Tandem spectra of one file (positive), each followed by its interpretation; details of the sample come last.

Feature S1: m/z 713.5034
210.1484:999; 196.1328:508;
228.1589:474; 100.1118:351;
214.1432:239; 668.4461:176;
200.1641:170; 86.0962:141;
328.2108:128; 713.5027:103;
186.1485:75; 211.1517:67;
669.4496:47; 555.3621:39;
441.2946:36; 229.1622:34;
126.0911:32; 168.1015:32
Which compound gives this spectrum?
Precursor loses C2H7N to 668.4461. Small ions: 100.1118 C6H14N+, 86.0962 C5H12N+. Candidate ion formulas, none certain: C37H69N4O9+ (score 0.27, explains 89%). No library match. It comes off at 7.7 min.

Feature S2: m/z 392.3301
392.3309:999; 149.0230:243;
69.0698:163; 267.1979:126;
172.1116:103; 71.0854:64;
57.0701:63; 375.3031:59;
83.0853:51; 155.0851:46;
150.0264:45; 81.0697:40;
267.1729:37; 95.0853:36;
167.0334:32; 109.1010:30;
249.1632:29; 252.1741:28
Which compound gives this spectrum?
Precursor loses NH3 to 375.3031. Small ions: 172.1116 C12H14N+, 155.0851 C12H11+, 95.0853 C7H11+, 83.0853 C6H11+, 81.0697 C6H9+, 71.0854 C5H11+, 69.0698 C5H9+, 57.0701 C4H9+. No confident formula. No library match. It comes off at 7.7 min.

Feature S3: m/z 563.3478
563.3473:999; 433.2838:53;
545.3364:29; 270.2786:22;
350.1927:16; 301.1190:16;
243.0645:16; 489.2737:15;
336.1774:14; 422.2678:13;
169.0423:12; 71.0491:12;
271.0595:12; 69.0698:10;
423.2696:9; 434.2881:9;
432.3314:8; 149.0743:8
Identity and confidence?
Precursor loses H2O to 545.3364. Ion C29H52N2NaO5S+, likely [M+Na]+ of C29H52N2O5S; structure open. Likely class: Fatty Acyls. It comes off at 7.8 min.
Ranked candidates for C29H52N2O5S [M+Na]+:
  CCCCCC=CCC=CCCCCCCCC(=O)SCCNC(=O)CCNC(=O)C(O)C(C)(C)CO (in silico), p=0.20
  something else, p=0.80

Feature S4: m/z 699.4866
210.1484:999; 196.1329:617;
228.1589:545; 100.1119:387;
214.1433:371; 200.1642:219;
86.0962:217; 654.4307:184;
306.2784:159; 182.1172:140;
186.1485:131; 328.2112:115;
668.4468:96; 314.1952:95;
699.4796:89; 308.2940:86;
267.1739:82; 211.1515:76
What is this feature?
Precursor loses C2H7N to 654.4307. Tentative composition C36H67N4O9+. It comes off at 7.8 min.

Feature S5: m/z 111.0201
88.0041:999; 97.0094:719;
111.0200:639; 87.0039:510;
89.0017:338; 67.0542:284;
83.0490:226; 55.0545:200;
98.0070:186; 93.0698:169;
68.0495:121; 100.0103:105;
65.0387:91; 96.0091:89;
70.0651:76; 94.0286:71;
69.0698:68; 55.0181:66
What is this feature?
Small ions: 55.0181 C3H3O+. No confident formula. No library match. It comes off at 7.8 min.

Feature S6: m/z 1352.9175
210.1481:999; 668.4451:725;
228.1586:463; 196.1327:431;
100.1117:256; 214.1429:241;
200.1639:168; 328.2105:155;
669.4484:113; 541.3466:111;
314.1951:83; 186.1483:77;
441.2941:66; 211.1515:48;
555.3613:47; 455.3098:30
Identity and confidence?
Tentatively CCC(C)C1C(=O)OC(C(C)C)C(=O)N(C)C(CC(C)C)C(=O)OC(C(C)C)C(=O)N(C)C(C(C)C)C(=O)OC(C(C)C)C(=O)N1C or a related isomer (C35H61N3O9, [2M+NH4]+). Likely class: Peptidomimetics. This ion alone may not settle the call. It comes off at 7.8 min.

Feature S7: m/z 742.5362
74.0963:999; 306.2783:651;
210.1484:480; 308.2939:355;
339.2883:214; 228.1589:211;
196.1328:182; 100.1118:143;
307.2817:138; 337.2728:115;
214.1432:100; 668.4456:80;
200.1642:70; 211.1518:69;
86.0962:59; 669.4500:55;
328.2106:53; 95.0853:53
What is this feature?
Tentative composition C41H77NO8P+. It comes off at 7.8 min.

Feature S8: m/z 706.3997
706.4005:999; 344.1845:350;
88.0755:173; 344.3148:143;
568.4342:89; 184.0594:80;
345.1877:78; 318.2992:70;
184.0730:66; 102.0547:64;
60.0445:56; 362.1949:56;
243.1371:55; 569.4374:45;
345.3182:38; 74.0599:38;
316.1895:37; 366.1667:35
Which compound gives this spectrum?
Small ions: 102.0547 C4H8NO2+, 88.0755 C4H10NO+, 74.0599 C3H8NO+, 60.0445 C2H6NO+. No confident formula. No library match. It comes off at 7.8 min.

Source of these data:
Source: Alternaria
Acquired on: Q Exactive
Preparation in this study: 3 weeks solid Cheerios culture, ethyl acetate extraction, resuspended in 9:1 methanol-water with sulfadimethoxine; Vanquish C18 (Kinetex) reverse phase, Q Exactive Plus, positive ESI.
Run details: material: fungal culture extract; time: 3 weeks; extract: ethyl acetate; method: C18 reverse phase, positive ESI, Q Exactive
Study: Chemical and Genetic Fungal Diversity
